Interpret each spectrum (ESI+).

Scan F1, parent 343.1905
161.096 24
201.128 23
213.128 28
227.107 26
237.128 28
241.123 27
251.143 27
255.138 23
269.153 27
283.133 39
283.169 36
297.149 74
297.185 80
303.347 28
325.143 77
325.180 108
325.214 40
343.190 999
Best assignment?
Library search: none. Formula: undetermined. Neutral losses: C2H4O2 to 283.169. Retention time: 10.4 min.

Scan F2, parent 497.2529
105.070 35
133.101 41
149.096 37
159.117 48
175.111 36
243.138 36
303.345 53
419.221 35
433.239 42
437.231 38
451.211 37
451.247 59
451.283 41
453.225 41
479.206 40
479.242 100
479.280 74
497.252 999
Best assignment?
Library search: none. Formula: undetermined. Neutral losses: CH2O2 + H2O to 433.239. Small ions: 159.117 C12H15+, 133.101 C10H13+, 105.070 C8H9+. Retention time: 10.4 min.

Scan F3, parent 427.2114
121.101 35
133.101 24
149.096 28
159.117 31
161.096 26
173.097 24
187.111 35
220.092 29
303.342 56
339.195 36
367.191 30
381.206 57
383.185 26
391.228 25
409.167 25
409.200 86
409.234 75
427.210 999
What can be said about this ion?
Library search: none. Formula: undetermined. Neutral losses: C2H4O2 to 367.191. Small ions: 133.101 C10H13+, 121.101 C9H13+. Retention time: 10.5 min.

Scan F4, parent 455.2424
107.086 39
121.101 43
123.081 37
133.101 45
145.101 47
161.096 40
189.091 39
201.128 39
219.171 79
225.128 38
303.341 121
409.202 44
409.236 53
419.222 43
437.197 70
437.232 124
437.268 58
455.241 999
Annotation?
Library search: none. Formula: undetermined. Neutral losses: C2H6O to 409.202. Small ions: 145.101 C11H13+, 133.101 C10H13+, 123.081 C8H11O+, 121.101 C9H13+, 107.086 C8H11+. Retention time: 10.5 min.

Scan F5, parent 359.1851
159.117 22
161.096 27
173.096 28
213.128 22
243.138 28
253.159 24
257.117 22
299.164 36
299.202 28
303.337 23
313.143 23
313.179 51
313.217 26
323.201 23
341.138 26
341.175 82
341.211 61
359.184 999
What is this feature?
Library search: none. Formula: undetermined. Neutral losses: C2H4O2 to 299.164, C6H10O4 to 213.128. Small ions: 159.117 C12H15+. Retention time: 10.5 min.

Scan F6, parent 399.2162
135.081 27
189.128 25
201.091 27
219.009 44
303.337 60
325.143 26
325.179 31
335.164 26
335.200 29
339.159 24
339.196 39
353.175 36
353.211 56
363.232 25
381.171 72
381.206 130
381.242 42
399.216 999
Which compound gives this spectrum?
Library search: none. Formula: undetermined. Neutral losses: H2O to 381.206, CH2O2 to 353.211, C2H6O to 353.175, C2H4O2 to 339.196. Small ions: 135.081 C9H11O+. Retention time: 10.5 min.

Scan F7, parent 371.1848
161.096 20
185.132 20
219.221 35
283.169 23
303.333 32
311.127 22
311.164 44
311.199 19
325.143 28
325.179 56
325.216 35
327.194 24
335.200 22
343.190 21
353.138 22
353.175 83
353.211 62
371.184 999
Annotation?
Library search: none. Formula: undetermined. Retention time: 10.5 min.

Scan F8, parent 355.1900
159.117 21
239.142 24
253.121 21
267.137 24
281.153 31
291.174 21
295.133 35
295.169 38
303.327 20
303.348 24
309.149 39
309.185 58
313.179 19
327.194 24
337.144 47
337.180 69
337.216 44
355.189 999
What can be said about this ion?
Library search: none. Formula: undetermined. Neutral losses: H2O to 337.180, CH2O2 to 309.185, C2H6O to 309.149. Retention time: 10.5 min.

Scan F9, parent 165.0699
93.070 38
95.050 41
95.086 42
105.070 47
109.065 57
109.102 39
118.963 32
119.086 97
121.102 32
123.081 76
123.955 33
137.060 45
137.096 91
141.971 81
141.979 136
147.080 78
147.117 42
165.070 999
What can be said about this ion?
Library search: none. Formula: undetermined. Retention time: 10.5 min.

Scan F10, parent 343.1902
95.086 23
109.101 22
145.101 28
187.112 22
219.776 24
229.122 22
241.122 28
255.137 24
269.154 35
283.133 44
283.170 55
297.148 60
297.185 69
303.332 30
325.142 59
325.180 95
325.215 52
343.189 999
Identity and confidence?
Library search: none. Formula: undetermined. Neutral losses: CH2O2 to 297.185, C2H4O2 to 283.170. Small ions: 145.101 C11H13+, 109.101 C8H13+, 95.086 C7H11+. Retention time: 10.5 min.

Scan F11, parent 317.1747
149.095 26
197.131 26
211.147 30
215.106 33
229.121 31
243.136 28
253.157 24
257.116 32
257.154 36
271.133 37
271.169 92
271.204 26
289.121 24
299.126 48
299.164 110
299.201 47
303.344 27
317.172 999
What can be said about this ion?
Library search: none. Formula: undetermined. Neutral losses: H2O to 299.164, CH2O2 to 271.169, C2H6O to 271.133, C2H4O2 to 257.154. Retention time: 10.5 min.

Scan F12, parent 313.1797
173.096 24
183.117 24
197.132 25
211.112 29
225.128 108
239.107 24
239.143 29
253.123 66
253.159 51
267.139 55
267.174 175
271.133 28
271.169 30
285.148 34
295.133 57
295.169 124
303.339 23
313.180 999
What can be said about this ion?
Ion formula C20H25O3+; adduct and structure open. Confidence 0.99. Retention time: 10.5 min.

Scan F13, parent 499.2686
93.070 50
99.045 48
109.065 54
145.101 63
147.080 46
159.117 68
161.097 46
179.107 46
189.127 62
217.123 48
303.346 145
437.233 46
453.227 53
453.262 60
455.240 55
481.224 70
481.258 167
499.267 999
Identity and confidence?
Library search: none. Formula: undetermined. Small ions: 159.117 C12H15+, 145.101 C11H13+, 109.065 C7H9O+, 99.045 C5H7O2+, 93.070 C7H9+. Retention time: 10.6 min.

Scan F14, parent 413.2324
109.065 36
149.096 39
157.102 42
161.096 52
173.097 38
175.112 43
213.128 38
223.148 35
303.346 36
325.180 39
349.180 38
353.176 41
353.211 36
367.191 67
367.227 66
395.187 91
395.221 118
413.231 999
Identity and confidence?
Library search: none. Formula: undetermined. Small ions: 157.102 C12H13+, 109.065 C7H9O+. Retention time: 10.6 min.

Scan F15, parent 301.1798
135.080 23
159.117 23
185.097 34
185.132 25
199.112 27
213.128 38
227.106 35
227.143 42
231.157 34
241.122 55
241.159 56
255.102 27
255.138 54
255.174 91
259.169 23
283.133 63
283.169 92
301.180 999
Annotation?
Ion formula C19H25O3+; adduct and structure open. Confidence 1.00. Retention time: 10.6 min.

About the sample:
Mass spectrometer: Orbitrap QExactive HF
Study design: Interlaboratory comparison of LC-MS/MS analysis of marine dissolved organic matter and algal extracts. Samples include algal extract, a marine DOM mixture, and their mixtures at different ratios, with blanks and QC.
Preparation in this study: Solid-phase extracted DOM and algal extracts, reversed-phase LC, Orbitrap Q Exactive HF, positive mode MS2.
Run type: standard
Material: Suwannee River NOM reference standard
Project: DOM Interlab-LCMS 2021 - lab15
Keywords: DOM, Interlab Study
